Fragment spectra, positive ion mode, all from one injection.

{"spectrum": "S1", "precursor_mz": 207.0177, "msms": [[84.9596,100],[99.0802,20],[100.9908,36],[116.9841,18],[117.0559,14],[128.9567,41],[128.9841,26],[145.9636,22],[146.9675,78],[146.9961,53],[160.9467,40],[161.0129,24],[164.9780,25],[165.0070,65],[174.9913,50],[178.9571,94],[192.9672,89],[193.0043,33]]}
Neutral losses: CH4O to 174.9913, C2H2O to 165.0070, C2H4O2 to 146.9961. The spectrum may be mixed. Retention time: 7.4 min. CE 32.

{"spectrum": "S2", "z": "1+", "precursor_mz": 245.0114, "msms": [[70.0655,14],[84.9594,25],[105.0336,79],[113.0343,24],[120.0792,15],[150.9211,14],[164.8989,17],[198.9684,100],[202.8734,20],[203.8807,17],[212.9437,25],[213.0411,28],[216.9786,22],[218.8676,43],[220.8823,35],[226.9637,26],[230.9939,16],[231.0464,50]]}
Reads as inorganic or metal-containing ion. The spectrum may be mixed. Retention time: 8.0 min. CE 32.

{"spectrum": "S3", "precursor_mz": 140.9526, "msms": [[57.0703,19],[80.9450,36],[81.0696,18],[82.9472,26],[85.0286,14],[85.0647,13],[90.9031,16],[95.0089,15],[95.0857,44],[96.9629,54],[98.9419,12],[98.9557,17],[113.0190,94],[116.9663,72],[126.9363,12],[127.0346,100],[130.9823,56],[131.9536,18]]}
Neutral losses: CO2 to 96.9629. The spectrum may be mixed. Retention time: 8.4 min. CE 32.

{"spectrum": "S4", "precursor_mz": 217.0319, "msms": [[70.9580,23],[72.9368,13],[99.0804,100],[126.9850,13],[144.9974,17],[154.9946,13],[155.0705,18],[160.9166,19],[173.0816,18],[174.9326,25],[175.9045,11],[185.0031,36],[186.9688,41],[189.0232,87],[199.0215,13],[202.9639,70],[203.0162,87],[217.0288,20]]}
Ion formula probably C6H10NaO7+. This spectrum alone may not be enough to confirm it. The spectrum may be mixed. Retention time: 7.6 min. CE 32.

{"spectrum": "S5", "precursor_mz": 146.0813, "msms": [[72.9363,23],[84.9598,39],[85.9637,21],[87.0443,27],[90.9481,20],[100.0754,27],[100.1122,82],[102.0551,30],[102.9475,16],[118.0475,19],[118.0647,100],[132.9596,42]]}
Ion formula probably C6H12NO3+. Much of the strong signal is not assigned to this ion. The spectrum may be mixed. Retention time: 8.7 min. CE 32.

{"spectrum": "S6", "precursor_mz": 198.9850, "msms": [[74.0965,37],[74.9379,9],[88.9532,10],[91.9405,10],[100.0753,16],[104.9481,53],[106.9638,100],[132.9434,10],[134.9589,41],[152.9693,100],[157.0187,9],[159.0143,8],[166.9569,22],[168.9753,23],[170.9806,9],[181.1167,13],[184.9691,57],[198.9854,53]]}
Reads as inorganic or metal-containing ion. The spectrum may be mixed. Retention time: 7.9 min. CE 32.

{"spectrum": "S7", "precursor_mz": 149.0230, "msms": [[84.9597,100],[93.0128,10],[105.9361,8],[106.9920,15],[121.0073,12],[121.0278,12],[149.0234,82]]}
Reads as inorganic or metal-containing ion. The spectrum may be mixed. Retention time: 7.6 min. CE 32.

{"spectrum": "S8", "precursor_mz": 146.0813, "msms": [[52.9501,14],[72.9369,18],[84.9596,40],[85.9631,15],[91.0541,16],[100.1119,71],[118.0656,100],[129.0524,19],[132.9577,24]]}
Ion formula probably C6H12NO3+. Much of the strong signal is not assigned to this ion. The spectrum may be mixed. Retention time: 7.9 min. CE 32.

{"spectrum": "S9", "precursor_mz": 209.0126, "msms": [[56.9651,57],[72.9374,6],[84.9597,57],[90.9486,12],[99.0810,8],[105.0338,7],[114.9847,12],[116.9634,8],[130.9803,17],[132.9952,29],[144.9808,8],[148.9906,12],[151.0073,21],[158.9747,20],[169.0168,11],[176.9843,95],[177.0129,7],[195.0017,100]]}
No confident match or formula. The spectrum may be mixed. Retention time: 8.1 min. CE 32.

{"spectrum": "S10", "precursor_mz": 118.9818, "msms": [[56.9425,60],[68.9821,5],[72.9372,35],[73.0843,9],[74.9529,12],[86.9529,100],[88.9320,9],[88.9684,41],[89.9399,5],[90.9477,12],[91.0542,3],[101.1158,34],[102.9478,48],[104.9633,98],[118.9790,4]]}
Reads as inorganic or metal-containing ion. Retention time: 8.6 min. CE 32.

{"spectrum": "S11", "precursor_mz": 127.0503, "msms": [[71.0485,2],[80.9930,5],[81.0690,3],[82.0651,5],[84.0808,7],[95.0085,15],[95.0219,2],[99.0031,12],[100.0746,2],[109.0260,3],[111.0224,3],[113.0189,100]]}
Ion formula probably C5H7N2O2+. This spectrum alone may not be enough to confirm it. Much of the strong signal is not assigned to this ion. The spectrum may be mixed. Retention time: 6.9 min. CE 32.

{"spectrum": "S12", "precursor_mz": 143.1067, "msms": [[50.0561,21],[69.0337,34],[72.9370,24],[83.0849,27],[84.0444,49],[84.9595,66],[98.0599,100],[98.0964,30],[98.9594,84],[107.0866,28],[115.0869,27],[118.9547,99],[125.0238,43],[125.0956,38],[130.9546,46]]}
Ion formula probably C8H15O2+. This scan alone may not settle the call. The spectrum may be mixed. Retention time: 7.5 min. CE 32.

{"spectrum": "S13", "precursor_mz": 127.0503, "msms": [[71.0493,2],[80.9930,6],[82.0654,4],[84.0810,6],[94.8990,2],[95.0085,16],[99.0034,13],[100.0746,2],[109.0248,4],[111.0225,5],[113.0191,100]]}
Ion formula probably C5H7N2O2+. This spectrum alone may not be enough to confirm it. Much of the strong signal is not assigned to this ion. The spectrum may be mixed. Retention time: 8.4 min. CE 32.

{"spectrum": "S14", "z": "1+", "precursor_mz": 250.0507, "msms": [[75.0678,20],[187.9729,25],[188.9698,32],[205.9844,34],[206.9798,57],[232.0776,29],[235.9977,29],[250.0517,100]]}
Reads as inorganic or metal-containing ion. Retention time: 7.4 min. CE 32.

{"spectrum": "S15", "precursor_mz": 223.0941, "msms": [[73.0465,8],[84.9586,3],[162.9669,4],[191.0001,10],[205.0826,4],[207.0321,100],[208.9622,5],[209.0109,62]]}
Reads as siloxane background ion. The spectrum may be mixed. Retention time: 7.1 min. CE 32.

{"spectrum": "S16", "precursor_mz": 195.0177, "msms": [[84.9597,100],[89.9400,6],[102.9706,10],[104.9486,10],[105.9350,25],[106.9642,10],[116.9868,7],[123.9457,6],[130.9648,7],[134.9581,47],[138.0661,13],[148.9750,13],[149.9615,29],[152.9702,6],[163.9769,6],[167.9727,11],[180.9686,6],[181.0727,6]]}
Reads as inorganic or metal-containing ion. The spectrum may be mixed. Retention time: 7.7 min. CE 32.

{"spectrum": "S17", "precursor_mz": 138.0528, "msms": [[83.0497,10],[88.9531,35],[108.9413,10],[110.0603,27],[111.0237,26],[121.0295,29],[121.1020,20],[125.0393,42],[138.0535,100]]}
Fragments with one fitting formula: 83.0497 C5H7O+. The spectrum may be mixed. Retention time: 7.6 min. CE 32.

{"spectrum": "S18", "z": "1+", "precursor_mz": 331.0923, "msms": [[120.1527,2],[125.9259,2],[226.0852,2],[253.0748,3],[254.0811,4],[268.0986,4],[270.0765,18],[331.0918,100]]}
Candidate ion formulas, none certain: C16H15N2O6+ (score 0.56, explains 44%). The first would be C16H14N2O6 as [M+H]+. If C16H15N2O6+: assigned ions: 270.0765 C15H12NO4+, 254.0811 C15H12NO3+. Retention time: 7.3 min. CE 32.

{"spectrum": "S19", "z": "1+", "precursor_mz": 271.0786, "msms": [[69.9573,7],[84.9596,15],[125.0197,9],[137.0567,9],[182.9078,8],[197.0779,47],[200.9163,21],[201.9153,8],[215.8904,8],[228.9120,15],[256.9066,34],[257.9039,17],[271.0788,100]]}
Neutral losses: C2H2O3 to 197.0779. The spectrum may be mixed. Retention time: 7.7 min. CE 32.

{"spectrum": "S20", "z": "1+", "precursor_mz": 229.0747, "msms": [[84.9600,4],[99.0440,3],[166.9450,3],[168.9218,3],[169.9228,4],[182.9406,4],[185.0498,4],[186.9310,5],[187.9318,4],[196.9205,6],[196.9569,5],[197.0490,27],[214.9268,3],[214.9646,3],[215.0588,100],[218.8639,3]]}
Reads as metal adduct ion. Retention time: 7.8 min. CE 32.

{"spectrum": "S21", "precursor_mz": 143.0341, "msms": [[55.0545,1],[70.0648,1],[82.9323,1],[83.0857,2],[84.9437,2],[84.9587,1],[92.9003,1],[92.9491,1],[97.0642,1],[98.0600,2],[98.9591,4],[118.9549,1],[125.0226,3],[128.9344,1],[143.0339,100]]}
Reads as inorganic or metal-containing ion. The spectrum may be mixed. Retention time: 7.7 min. CE 32.

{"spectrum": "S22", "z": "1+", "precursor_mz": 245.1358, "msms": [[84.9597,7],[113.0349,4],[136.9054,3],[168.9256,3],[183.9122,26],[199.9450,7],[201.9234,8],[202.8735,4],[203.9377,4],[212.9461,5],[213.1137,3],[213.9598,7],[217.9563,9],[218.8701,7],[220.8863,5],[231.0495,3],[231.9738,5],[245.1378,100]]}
Unknown. Retention time: 7.2 min. CE 32.

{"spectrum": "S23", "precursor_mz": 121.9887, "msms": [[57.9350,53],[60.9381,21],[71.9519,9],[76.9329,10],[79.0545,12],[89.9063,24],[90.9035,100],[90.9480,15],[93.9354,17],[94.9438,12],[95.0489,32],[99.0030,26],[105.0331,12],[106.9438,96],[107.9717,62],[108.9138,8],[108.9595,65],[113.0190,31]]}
Reads as inorganic or metal-containing ion. Retention time: 8.4 min. CE 32.

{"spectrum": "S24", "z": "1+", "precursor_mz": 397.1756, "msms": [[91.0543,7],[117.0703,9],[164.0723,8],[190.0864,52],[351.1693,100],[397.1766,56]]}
Benazeprilat, O=C(O)CN1C(=O)C(NC(CCc2ccccc2)C(=O)O)CCc2ccccc21 or a close isomer (C22H24N2O5, [M+H]+). Retention time: 8.6 min. CE 32.

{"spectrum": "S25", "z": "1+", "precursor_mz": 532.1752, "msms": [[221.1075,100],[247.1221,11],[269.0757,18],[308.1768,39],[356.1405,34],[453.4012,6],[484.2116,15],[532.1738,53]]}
Ion C25H30N3O8S+, likely [M+H]+ of C25H29N3O8S; structure open. Retention time: 7.4 min. CE 32.
Structure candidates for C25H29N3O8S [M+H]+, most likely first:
- O=C(O)C1OC(OCCN2CCN(C3=Nc4ccccc4[S+]([O-])c4ccccc43)CC2)C(O)C(O)C1O (in silico) 13%
- not listed 87%
Peak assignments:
- 221.1075 C15H13N2+
- 532.1738 C25H30N3O8S+ precursor

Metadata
Source: Homo sapiens
Instrument: Thermo Q Exactive HF-X Orbitrap
Study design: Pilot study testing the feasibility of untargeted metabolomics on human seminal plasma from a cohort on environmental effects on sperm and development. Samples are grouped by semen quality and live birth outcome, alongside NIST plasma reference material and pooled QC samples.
Material: NIST SRM 1950 blood plasma
Run type: standard
Run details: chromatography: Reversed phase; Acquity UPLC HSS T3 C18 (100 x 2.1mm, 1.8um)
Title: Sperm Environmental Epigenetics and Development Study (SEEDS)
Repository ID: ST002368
